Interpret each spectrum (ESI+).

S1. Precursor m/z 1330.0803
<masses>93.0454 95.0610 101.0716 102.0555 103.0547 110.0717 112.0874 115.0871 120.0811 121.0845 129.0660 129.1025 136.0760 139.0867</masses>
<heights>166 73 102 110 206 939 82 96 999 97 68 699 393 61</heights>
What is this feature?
By mass alone: 129.0660 C5H9N2O2+, 120.0811 C8H10N+, 115.0871 C5H11N2O+, 112.0874 C5H10N3+, 110.0717 C5H8N3+, 103.0547 C8H7+, 102.0555 C4H8NO2+, 101.0716 C4H9N2O+, 95.0610 C5H7N2+, 93.0454 C5H5N2+. tR 5.9 min.

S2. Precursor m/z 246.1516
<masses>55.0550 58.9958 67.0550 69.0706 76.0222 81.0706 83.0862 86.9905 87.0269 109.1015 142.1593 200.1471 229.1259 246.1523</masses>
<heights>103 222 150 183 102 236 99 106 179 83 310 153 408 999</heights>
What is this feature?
[M+H]+ of C12H23NO2S; best candidate, uncertain: 2-octyl-1,3-thiazolidine-4-carboxylic acid, CCCCCCCCC1NC(C(=O)O)CS1. Likely class: Carboxylic acids and derivatives. tR 2.6 min.
Chance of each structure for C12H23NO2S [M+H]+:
- 0.70 2-octyl-1,3-thiazolidine-4-carboxylic acid, CCCCCCCCC1NC(C(=O)O)CS1
- 0.30 something else
Fragment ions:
- m/z 246.1523 C12H24NO2S+ precursor
- m/z 229.1259 C12H21O2S+
- m/z 200.1471 C11H22NS+
- m/z 142.1593 C9H20N+
- m/z 109.1015 C8H13+
- m/z 87.0269 C4H7S+
- m/z 86.9905 C3H3OS+
- m/z 83.0862 C6H11+
- m/z 81.0706 C6H9+
- m/z 76.0222 C2H6NS+
- m/z 69.0706 C5H9+
- m/z 67.0550 C5H7+
- m/z 58.9958 C2H3S+
- m/z 55.0550 C4H7+

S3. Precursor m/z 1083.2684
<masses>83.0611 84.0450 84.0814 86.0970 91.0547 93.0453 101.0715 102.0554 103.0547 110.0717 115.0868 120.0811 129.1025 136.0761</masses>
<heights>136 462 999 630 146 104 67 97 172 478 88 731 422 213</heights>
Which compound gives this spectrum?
By mass alone: 136.0761 C8H10NO+, 120.0811 C8H10N+, 115.0868 C5H11N2O+, 110.0717 C5H8N3+, 103.0547 C8H7+, 102.0554 C4H8NO2+, 101.0715 C4H9N2O+, 93.0453 C5H5N2+, 91.0547 C7H7+, 86.0970 C5H12N+, 84.0814 C5H10N+, 84.0450 C4H6NO+, 83.0611 C4H7N2+. tR 6.0 min.

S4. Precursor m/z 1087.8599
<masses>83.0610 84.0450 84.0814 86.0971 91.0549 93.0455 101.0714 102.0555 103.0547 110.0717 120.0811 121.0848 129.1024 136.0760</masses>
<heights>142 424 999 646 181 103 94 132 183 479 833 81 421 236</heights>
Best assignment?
By mass alone: 120.0811 C8H10N+, 110.0717 C5H8N3+, 103.0547 C8H7+, 102.0555 C4H8NO2+, 101.0714 C4H9N2O+, 93.0455 C5H5N2+, 91.0549 C7H7+, 86.0971 C5H12N+, 84.0814 C5H10N+, 84.0450 C4H6NO+, 83.0610 C4H7N2+. tR 6.0 min.

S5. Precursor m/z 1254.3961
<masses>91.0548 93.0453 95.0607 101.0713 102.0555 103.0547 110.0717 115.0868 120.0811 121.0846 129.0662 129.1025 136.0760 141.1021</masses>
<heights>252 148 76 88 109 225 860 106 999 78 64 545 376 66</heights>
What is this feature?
By mass alone: 129.0662 C5H9N2O2+, 120.0811 C8H10N+, 115.0868 C5H11N2O+, 110.0717 C5H8N3+, 103.0547 C8H7+, 102.0555 C4H8NO2+, 101.0713 C4H9N2O+, 95.0607 C5H7N2+, 93.0453 C5H5N2+, 91.0548 C7H7+. tR 5.9 min.

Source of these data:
Organism: Mus musculus
Acquired on: Q Exactive Plus
Study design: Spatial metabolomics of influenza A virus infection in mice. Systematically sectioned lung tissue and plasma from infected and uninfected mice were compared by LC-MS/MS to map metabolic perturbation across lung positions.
This injection: method: C8 reverse phase, positive polarity, ddMS2, Q Exactive Plus; latitude and longitude as deposited: 35.19 N, 97.44 W; health: healthy; treatment: uninfected control; extract: methanol-water then dichloromethane-methanol; material: lung tissue
Dataset: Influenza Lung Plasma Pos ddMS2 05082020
